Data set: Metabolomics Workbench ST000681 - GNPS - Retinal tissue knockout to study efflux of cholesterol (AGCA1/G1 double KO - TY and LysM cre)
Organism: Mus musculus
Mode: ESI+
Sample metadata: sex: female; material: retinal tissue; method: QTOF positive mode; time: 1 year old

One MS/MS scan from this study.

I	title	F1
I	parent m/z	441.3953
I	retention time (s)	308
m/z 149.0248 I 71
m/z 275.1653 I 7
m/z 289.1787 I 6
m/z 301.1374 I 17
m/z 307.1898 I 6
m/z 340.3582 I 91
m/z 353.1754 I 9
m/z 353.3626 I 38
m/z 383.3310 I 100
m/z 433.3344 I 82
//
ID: Best ion formula, uncertain: C27H53O4+. This ion alone may not settle the call. Much of the strong signal is not assigned to this ion.
